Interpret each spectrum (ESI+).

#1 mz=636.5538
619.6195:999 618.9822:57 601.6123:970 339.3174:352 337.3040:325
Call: Ion formula probably C39H74NO5+. This scan alone may not settle the call. Some main peaks are unassigned, so the spectrum may be mixed. RT 1358 s.

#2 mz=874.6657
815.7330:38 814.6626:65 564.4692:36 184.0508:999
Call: Likely the lipid PC O-44:7 (C52H92NO7P, [M+H]+). This scan alone may not settle the call. RT 1359 s.

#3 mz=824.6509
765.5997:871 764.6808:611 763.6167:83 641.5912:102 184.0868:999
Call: C48H91NO7P+; most likely C48H90NO7P as [M+H]+. No structure assigned. This scan alone may not settle the call. RT 1361 s.
Annotated peaks: 765.5997: C45H84NO6P+•; 184.0868: C13H12O+•

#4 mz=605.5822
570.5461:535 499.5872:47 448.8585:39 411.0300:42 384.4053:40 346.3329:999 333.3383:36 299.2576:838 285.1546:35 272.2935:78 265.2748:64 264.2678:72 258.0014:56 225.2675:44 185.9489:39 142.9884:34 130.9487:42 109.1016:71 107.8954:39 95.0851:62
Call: Precursor loses H2O + NH3 to 570.5461. Fragments with one fitting formula: 95.0851 C7H11+. Formula: undetermined. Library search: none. RT 1363 s.

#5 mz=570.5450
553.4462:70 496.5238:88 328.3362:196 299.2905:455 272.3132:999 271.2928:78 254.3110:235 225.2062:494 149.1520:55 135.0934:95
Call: Ion formula probably C35H72NO4+. This scan alone may not settle the call. RT 1364 s.

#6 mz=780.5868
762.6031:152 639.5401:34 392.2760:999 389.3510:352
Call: The ion is C45H83NO7P+. This scan alone may not settle the call. RT 1368 s.

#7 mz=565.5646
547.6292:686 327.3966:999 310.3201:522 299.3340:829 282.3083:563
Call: Ion formula probably C36H73N2O2+. This scan alone may not settle the call. Some main peaks are unassigned, so the spectrum may be mixed. RT 1373 s.

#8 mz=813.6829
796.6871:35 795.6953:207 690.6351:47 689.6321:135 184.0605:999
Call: Ion formula probably C47H94N2O6P+. This scan alone may not settle the call. RT 1378 s.

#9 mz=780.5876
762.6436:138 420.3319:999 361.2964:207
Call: Ion formula probably C45H83NO7P+. This scan alone may not settle the call. RT 1385 s.

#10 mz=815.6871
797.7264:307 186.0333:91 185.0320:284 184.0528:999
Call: Ion formula probably C47H94N2O6P+. What was isolated is the M+2 isotope of that ion. RT 1395 s.

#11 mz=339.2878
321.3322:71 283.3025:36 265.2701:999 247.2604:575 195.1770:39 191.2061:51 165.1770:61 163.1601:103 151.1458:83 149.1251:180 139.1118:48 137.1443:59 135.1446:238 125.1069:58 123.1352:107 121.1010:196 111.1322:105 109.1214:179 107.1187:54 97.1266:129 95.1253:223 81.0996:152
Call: Ion formula probably C21H39O3+. RT 1402 s.

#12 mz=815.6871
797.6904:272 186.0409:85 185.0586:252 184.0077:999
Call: A weak lead: SM 42:2;O2, C47H93N2O6P, [M+H]+. What was isolated is the M+2 isotope of that ion. RT 1403 s.

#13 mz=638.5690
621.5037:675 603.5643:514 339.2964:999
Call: The ion is C39H76NO5+. This scan alone may not settle the call. Some main peaks are unassigned, so the spectrum may be mixed. RT 1404 s.

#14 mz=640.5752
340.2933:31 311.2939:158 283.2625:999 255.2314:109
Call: Ion formula probably C39H76NO5+. RT 1406 s.

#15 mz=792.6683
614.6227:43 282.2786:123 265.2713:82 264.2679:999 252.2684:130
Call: Likely the lipid HexCer 42:2;O2 (C48H91NO8, [M+H-H2O]+). RT 1410 s.
Annotated peaks: 614.6227: C42H80NO+; 282.2786: C18H36NO+; 264.2679: C18H34N+; 252.2684: C17H34N+

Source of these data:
Organism: Homo sapiens
Instrument: LTQ Velos ETD
Sample: clinical group: reference population, no known metabolic disease; material: blood plasma; method: LC-MS/MS lipidomics positive mode
Project: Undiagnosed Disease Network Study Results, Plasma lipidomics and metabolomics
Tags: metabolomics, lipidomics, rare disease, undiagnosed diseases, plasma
